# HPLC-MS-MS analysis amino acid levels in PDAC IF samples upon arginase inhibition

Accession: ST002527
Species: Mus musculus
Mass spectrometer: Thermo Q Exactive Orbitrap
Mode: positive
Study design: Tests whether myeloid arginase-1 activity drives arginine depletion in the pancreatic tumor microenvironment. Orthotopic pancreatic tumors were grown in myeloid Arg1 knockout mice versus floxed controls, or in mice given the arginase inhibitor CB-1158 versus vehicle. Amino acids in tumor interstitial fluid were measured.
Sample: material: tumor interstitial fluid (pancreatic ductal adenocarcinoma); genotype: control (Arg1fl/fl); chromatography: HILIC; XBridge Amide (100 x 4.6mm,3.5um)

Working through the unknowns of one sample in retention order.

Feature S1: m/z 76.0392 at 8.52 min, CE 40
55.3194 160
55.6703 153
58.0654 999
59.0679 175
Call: Tentative composition C2H6NO2+. Much of the strong signal is not assigned to this ion.

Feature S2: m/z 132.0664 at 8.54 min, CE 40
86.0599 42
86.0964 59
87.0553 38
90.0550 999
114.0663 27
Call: Likely formula C5H9NO3 ([M+H]+, ion C5H10NO3+). Likely class: Carboxylic acids and derivatives. The spectrum may be mixed.
Annotated peaks: 90.0550: C3H8NO2+ | 86.0599: C4H8NO+
Structure candidates for C5H9NO3 [M+H]+, most likely first: N-acetylalanine, CC(=O)NC(C)C(=O)O (19%) | 2-(1-hydroxyethenylamino)propanoic acid, C=C(O)NC(C)C(=O)O (14%) | 4-hydroxyproline, O=C(O)C1CC(O)CN1 (6%) | not listed (61%)

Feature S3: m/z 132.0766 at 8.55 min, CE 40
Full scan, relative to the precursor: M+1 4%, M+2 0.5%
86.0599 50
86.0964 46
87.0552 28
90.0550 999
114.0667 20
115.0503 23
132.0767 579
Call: [M+H]+ of C4H9N3O2, probably Creatine, CN(CC(=O)O)C(=N)N. Likely class: Carboxylic acids and derivatives.
Annotated peaks: 132.0767: C4H10N3O2+ (precursor) | 90.0550: C3H8NO2+
Structure candidates for C4H9N3O2 [M+H]+, most likely first: Creatine, CN(CC(=O)O)C(=N)N (89%) | not listed (11%)

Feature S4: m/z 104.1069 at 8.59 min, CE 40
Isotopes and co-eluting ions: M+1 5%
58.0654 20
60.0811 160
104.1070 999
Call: Choline, C[N+](C)(C)CCO; C5H14NO, [M]+. No standard was run.
Annotated peaks: 104.1070: C5H14NO+ (precursor) | 60.0811: C3H10N+ protonated trimethylamine | 58.0654: C3H8N+ dimethyliminium
Structure candidates for C5H14NO [M]+, most likely first: Choline, C[N+](C)(C)CCO (93%) | not listed (7%)

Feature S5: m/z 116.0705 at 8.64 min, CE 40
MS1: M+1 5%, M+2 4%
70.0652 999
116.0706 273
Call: The ion is C5H10NO2+. This scan alone may not settle the call.
Annotated peaks: 116.0706: C5H10NO2+ (precursor) | 70.0652: C4H8N+

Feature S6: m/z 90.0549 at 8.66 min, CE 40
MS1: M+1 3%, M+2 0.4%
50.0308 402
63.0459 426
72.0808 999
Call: The ion is C3H8NO2+. Much of the strong signal is not assigned to this ion.

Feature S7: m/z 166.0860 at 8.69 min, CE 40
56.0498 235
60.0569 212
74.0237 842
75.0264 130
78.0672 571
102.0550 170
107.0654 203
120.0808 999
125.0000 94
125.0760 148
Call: [M+H]+ of C9H11NO2, probably Phenylalanine, NC(Cc1ccccc1)C(=O)O. Likely class: Carboxylic acids and derivatives. The spectrum may be mixed.
Annotated peaks: 120.0808: C8H10N+ phenylalanine immonium | 102.0550: C4H8NO2+ | 74.0237: C2H4NO2+ | 56.0498: C3H6N+
Structure candidates for C9H11NO2 [M+H]+, most likely first: Phenylalanine, NC(Cc1ccccc1)C(=O)O (83%) | 2-amino-2-cyclohepta-2,4,6-trien-1-ylacetic acid, NC(C(=O)O)C1C=CC=CC=C1 (3%) | not listed (14%)

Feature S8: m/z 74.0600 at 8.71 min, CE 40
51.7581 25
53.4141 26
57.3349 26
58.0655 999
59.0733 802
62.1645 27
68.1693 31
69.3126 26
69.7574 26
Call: The ion is C3H8NO+.

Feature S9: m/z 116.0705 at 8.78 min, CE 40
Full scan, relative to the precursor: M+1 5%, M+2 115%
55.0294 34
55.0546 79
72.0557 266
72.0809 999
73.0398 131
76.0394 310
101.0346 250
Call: Likely formula C5H9NO2 ([M+H]+, ion C5H10NO2+).
Annotated peaks: 76.0394: C2H6NO2+ | 72.0809: C4H10N+ | 55.0546: C4H7+
Structure candidates for C5H9NO2 [M+H]+, most likely first: 4,4-dimethyl-1,3-oxazolidin-2-one, CC1(C)COC(=O)N1 (6%) | 5,5-dimethyl-1,3-oxazolidin-2-one, CC1(C)CNC(=O)O1 (5%) | not listed (89%)

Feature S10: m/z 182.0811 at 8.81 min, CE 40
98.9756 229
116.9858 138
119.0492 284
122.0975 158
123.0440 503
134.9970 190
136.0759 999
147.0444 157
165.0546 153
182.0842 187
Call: Tentatively Tyrosine, NC(Cc1ccc(O)cc1)C(=O)O or a related isomer (C9H11NO3, [M+H]+).
Annotated peaks: 165.0546: C9H9O3+ | 147.0444: C9H7O2+ | 136.0759: C8H10NO+ | 123.0440: C7H7O2+ | 119.0492: C8H7O+
Structure candidates for C9H11NO3 [M+H]+, most likely first: Tyrosine, NC(Cc1ccc(O)cc1)C(=O)O (48%) | not listed (52%)

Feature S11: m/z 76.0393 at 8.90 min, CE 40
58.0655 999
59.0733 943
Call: The ion is C2H6NO2+. Much of the strong signal is not assigned to this ion. The spectrum may be mixed.

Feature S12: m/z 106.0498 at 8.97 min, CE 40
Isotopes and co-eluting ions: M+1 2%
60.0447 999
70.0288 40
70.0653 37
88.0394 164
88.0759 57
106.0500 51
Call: [M+H]+ of C3H7NO3, probably SERINE, NC(CO)C(=O)O. Likely class: Carboxylic acids and derivatives.
Annotated peaks: 106.0500: C3H8NO3+ (precursor) | 88.0394: C3H6NO2+ | 70.0288: C3H4NO+ | 60.0447: C2H6NO+
Structure candidates for C3H7NO3 [M+H]+, most likely first: SERINE, NC(CO)C(=O)O (82%) | not listed (18%)

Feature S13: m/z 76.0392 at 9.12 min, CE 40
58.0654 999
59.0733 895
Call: The ion is C2H6NO2+. Much of the strong signal is not assigned to this ion. The spectrum may be mixed.

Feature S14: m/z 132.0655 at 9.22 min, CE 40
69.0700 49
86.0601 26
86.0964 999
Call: The ion is C5H10NO3+. This scan alone may not settle the call. Much of the strong signal is not assigned to this ion. The spectrum may be mixed.

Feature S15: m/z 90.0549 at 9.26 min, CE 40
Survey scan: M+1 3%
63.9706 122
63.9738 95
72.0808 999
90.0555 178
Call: Tentative composition C3H8NO2+. Much of the strong signal is not assigned to this ion.
